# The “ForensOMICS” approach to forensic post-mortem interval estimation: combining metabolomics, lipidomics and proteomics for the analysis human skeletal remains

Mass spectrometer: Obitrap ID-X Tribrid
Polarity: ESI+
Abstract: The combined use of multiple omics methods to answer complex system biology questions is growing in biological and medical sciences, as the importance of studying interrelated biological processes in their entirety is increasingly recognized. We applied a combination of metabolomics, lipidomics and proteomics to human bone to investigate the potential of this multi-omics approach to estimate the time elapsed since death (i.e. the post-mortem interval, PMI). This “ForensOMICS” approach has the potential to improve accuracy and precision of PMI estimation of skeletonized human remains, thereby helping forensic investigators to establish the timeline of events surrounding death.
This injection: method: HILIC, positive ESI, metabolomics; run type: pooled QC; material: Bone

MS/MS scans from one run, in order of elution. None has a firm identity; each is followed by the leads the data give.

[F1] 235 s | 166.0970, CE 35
  [67.9650,32]
  [70.0648,94] <C4H8N+ (C4H4N2O lost)>
  [120.0804,94]
  [124.0864,100] <C6H10N3+ (C2H2O lost)>
  [166.0968,52] <C8H12N3O+ (precursor)>
Annotation?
Ion C8H12N3O+, likely [M+H]+ of C8H11N3O; structure open. Estimated probability 0.88.
Candidates for C8H11N3O [M+H]+, with the chance of each: 7% 2,3-dimethyl-7,8-dihydro-5H-imidazo[1,2-a]pyrimidin-6-one, Cc1nc2n(c1C)CC(=O)CN2; 7% CC(=O)Nc1ccc(C)c(N)n1 (in silico); 3% CC(=O)Nc1cc(C)cc(N)n1 (in silico); 83% not listed

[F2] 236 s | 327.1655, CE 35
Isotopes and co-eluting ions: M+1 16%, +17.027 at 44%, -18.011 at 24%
  [72.0803,20] <C4H10N+>
  [89.0592,13] <C4H9O2+>
  [98.9836,100]
  [100.0752,19] <C5H10NO+>
  [128.0697,7] <C6H10NO2+>
  [167.2181,6]
  [174.9920,12]
  [185.0914,25] <C8H13N2O3+>
  [200.1017,14] <C8H14N3O3+>
  [228.0971,16] <C9H14N3O4+ (C5H9NO lost)>
  [228.1333,12] <C10H18N3O3+ (C4H5NO2 lost)>
  [256.1281,17] <C11H18N3O4+ (C3H5NO lost)>
  [258.0666,7]
  [319.9886,6]
Best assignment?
Tentative composition C14H23N4O5+. Another ion of the same compound would help confirm this. Estimated probability 0.51.

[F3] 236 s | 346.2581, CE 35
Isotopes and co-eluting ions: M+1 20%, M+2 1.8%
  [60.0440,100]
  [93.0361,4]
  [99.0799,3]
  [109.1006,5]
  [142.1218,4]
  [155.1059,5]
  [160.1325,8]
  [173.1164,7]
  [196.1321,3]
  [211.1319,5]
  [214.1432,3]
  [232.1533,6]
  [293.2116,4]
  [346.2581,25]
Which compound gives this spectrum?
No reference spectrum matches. Ranked ion formulas (unconfirmed): C18H36NO5+ 0.88. The first would be C18H35NO5 as [M+H]+. Under C18H36NO5+: fragments: 232.1533 C11H22NO4+, 173.1164 C9H17O3+, 160.1325 C8H18NO2+, 155.1059 C9H15O2+, 142.1218 C8H16NO+, 109.1006 C8H13+, 60.0440 C2H6NO+.

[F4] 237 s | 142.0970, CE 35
  [51.9321,7]
  [53.9102,8]
  [55.0540,17] <C4H7+ (C2H5N3O lost)>
  [56.0033,8]
  [56.0490,8] <C3H6N+ (C3H6N2O lost)>
  [58.0160,6]
  [72.0804,50] <C4H10N+ (C2H2N2O lost)>
  [84.0803,100] <C5H10N+ (CH2N2O lost)>
  [125.9366,6]
  [137.1119,7]
  [139.0367,6]
What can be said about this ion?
Ion C6H12N3O+, likely [M+H]+ of C6H11N3O; structure open. Estimated probability 0.86. The spectrum may be mixed.
Candidates for C6H11N3O [M+H]+, with the chance of each: 4% 2-amino-4-propan-2-yl-1,4-dihydroimidazol-5-one, CC(C)C1N=C(N)NC1=O; 3% 2-amino-4-propyl-1,4-dihydroimidazol-5-one, CCCC1N=C(N)NC1=O; 3% 4-amino-5-ethyl-5-methyl-1H-imidazol-2-one, CCC1(C)NC(=O)N=C1N; 3% 2-amino-4-ethyl-4-methyl-1H-imidazol-5-one, CCC1(C)N=C(N)NC1=O; 87% not listed

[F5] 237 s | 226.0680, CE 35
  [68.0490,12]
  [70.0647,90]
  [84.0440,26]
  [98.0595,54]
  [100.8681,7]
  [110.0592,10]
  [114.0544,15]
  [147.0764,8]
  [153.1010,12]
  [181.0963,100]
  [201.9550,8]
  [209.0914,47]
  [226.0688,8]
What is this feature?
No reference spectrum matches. No formula scored well. The spectrum may be mixed.

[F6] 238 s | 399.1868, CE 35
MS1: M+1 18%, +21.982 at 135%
  [70.0647,100] <C4H8N+>
  [86.0599,7] <C4H8NO+>
  [114.0544,14] <C5H8NO2+>
  [116.0701,11] <C5H10NO2+>
  [128.0700,25] <C6H10NO2+>
  [142.0495,6] <C6H8NO3+>
  [173.0911,13] <C7H13N2O3+>
  [181.0599,13] <C8H9N2O3+>
  [199.1060,7] <C9H15N2O3+>
  [201.1226,61] <C9H17N2O3+>
  [227.1022,7] <C10H15N2O4+>
  [268.1279,6] <C12H18N3O4+>
  [296.1231,14] <C13H18N3O5+>
  [381.1764,19]
What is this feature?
Ion C17H27N4O7+, likely [M+H]+ of C17H26N4O7; structure open. A better scan would help confirm this. Estimated probability 0.77.

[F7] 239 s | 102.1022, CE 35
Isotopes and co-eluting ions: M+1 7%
  [58.0648,1]
  [60.0553,20]
  [60.0804,33] <C3H10N+ (CH2N2 lost)>
  [74.0960,1]
  [85.0756,28] <C4H9N2+ (NH3 lost)>
  [102.1021,100] <C4H12N3+ (precursor)>
Which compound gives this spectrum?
[M+H]+ of C4H11N3; best candidate, uncertain: 2-propylguanidine, CCCN=C(N)N. Estimated probability 0.53.
Candidates for C4H11N3 [M+H]+, with the chance of each: 53% 2-propylguanidine, CCCN=C(N)N; 47% not listed

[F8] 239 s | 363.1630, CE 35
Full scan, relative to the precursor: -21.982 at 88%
  [90.0656,14]
  [188.0992,14] <C5H15N3NaO3+>
  [188.8767,16]
  [363.1632,100] <C15H24N4NaO5+ (precursor)>
Which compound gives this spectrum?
Tentative composition C15H24N4NaO5+. Another ion of the same compound would help confirm this. Estimated probability 0.71.

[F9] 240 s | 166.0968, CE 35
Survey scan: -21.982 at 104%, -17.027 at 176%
  [58.0551,41]
  [83.0598,48] <C4H7N2+ (C4H5NO lost)>
  [124.0863,100] <C6H10N3+ (C2H2O lost)>
  [144.0667,47]
What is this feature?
Ion C8H12N3O+, likely [M+H]+ of C8H11N3O; structure open. Estimated probability 0.72.

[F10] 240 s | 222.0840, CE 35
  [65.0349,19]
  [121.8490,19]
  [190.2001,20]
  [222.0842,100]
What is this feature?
Composition C8H13N3NaO3+; not identified further. Another ion of the same compound would help confirm this.

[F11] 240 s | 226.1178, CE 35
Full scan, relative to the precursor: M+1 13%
  [59.9502,9]
  [70.0647,76] <C4H8N+>
  [86.0595,29] <C4H8NO+>
  [98.0595,100] <C5H8NO+>
  [113.9631,18]
  [126.0544,25] <C6H8NO2+>
  [155.8499,10]
  [173.9812,11]
  [175.9566,9]
  [183.1117,32] <C9H15N2O2+ (HNCO lost)>
  [208.1546,9]
  [210.1234,12]
Best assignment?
Composition C10H16N3O3+; not identified further. A better scan would help confirm this. Estimated probability 0.97.

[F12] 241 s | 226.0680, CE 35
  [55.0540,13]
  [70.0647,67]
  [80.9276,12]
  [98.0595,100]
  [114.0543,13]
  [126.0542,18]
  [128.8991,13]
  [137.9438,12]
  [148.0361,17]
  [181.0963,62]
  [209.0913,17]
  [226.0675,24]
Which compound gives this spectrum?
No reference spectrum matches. No formula scored well. The spectrum may be mixed.

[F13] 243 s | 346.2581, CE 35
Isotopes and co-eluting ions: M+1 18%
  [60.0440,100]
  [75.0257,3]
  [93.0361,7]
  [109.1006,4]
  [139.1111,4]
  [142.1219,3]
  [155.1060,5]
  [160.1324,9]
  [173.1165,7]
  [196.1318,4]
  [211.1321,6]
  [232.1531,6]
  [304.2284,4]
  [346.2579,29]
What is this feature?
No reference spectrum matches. Ranked ion formulas (unconfirmed): C18H36NO5+ 0.30.

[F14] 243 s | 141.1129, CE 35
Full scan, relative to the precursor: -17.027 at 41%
  [63.0181,73]
  [68.0490,81] <C4H6N+ (C2H7N3 lost)>
  [70.0647,98] <C4H8N+ (C2H5N3 lost)>
  [72.9686,74]
  [85.0636,100]
What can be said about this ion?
Ion C6H13N4+, likely [M+H]+ of C6H12N4; structure open. Estimated probability 0.74.
Candidates for C6H12N4 [M+H]+, with the chance of each: 6% CN1C(=N)NC2CNC1C2 (in silico); 5% N-diazenyl-1-[(2S)-pyrrolidin-2-yl]ethanimine, CC(=NN=N)C1CCCN1; 89% not listed

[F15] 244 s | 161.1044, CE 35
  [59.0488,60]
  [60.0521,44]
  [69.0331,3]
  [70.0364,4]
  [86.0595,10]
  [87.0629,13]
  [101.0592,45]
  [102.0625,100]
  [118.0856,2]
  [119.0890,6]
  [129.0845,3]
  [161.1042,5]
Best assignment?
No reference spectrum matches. No formula scored well. The spectrum may be mixed.
